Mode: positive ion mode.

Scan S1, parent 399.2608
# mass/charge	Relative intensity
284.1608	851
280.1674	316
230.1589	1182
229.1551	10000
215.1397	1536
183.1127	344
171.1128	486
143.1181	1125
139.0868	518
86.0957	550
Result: Likely formula C19H34N4O5 ([M+H]+, ion C19H35N4O5+). Observed at 2.3 min.

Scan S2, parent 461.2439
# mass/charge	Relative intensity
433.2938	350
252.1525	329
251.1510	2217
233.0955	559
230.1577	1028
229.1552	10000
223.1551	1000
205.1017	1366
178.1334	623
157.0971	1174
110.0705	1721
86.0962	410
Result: Likely formula C20H36N4O6S ([M+H]+, ion C20H37N4O6S+). Observed at 2.4 min.

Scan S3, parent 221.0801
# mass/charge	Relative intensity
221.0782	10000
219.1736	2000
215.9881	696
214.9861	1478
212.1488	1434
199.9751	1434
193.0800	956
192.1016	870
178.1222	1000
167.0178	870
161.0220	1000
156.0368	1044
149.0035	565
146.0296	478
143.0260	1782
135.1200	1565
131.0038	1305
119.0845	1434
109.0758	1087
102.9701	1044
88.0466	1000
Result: Low-mass fragments fit 119.0845 C9H11+, 109.0758 C6H9N2+. No formula scored well. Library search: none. Observed at 4.9 min.

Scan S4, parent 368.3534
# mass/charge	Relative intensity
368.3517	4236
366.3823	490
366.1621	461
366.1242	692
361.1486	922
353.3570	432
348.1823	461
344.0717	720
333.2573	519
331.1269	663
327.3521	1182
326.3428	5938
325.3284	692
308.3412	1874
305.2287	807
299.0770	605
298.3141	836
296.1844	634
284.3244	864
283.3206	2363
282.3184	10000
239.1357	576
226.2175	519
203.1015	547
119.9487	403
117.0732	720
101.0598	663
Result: Precursor loses C2H2O to 326.3428. Low-mass fragments fit 101.0598 C5H9O2+. No formula scored well. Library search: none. Observed at 8.3 min.

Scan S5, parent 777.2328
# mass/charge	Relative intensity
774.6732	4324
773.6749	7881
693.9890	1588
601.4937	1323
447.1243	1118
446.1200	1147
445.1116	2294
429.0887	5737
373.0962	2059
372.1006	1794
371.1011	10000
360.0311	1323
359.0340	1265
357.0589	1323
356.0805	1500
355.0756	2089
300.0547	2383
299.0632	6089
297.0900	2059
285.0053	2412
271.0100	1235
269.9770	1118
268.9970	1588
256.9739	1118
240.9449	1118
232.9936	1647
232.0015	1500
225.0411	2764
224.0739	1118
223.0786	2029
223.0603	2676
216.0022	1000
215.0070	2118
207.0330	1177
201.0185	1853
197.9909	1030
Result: Likely siloxane background ion. This scan alone may not settle the call. Confidence 0.93. Observed at 8.4 min.

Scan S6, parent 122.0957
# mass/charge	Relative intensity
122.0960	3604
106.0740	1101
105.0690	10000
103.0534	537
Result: Precursor loses NH3 to 105.0690. Low-mass fragments fit 105.0690 C8H9+. No formula scored well. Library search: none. Observed at 8.4 min.

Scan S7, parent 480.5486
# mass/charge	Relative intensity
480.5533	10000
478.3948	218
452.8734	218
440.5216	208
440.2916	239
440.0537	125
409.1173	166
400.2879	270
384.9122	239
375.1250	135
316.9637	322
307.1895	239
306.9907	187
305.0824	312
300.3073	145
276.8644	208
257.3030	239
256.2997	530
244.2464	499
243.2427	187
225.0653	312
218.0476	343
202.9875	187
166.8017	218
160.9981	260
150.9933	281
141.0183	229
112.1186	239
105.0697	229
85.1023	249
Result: Low-mass fragments fit 141.0183 C6H5O4+, 105.0697 C8H9+. No formula scored well. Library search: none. Observed at 8.6 min.

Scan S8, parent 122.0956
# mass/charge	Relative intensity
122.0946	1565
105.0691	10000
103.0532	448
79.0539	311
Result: Precursor loses NH3 to 105.0691. Low-mass fragments fit 105.0691 C8H9+. No formula scored well. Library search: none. Observed at 9.0 min.

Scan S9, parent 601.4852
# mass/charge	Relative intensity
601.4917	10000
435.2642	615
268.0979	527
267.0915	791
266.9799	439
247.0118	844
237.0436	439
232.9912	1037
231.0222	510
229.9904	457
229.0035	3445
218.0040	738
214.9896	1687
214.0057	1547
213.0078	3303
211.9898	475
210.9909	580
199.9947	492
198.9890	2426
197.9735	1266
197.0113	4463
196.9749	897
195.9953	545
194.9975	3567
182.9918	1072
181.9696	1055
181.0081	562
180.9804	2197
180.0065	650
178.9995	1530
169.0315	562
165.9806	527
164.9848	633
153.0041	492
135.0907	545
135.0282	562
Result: Low-mass fragments fit 135.0907 C8H11N2+. No formula scored well. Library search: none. Observed at 9.5 min.

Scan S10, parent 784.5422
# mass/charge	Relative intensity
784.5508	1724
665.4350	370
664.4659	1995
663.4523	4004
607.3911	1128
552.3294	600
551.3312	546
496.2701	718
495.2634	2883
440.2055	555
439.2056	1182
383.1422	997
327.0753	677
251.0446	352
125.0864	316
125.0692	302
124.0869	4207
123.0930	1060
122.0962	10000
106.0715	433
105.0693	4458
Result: Low-mass fragments fit 122.0962 C8H12N+, 105.0693 C8H9+. No formula scored well. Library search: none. Observed at 9.5 min.

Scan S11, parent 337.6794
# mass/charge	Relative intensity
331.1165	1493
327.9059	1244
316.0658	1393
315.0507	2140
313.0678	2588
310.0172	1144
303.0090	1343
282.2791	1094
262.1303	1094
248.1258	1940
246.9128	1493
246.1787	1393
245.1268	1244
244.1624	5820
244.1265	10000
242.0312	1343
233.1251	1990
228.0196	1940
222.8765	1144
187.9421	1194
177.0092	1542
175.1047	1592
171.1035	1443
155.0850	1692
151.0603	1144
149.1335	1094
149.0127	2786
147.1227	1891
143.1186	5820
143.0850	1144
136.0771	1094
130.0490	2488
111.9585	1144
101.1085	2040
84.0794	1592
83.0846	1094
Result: Low-mass fragments fit 130.0490 C5H8NO3+. No formula scored well. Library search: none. Observed at 11.1 min.

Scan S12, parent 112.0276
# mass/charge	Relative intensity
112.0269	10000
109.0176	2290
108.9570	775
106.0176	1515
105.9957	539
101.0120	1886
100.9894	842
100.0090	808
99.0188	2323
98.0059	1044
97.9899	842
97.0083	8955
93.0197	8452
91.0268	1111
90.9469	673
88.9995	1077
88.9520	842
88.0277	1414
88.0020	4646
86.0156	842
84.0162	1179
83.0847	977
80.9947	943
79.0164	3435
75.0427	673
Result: Low-mass fragments fit 99.0188 C3H3N2O2+. No formula scored well. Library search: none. Observed at 12.6 min.

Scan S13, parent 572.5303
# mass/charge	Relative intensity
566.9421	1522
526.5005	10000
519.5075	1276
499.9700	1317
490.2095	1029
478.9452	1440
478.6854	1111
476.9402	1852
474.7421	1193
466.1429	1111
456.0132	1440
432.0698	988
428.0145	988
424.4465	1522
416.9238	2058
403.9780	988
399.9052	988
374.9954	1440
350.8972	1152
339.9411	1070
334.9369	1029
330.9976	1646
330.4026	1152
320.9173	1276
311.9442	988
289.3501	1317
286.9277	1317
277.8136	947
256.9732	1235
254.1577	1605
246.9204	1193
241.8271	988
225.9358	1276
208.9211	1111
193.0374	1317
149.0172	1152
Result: Likely inorganic or metal-containing ion. Confidence 0.65. Observed at 12.7 min.

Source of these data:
Source: Escherichia coli
MS platform: maXis 4G
Preparation in this study: Culture supernatants from TSB overnight cultures at 37 C, solid-phase extraction (Oasis HLB, methanol elution); reverse-phase C18 UHPLC, positive-mode qTOF MS/MS (Bruker), 13 min gradient.
This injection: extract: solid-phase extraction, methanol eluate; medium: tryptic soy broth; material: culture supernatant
Dataset: AMG Bloom Attack
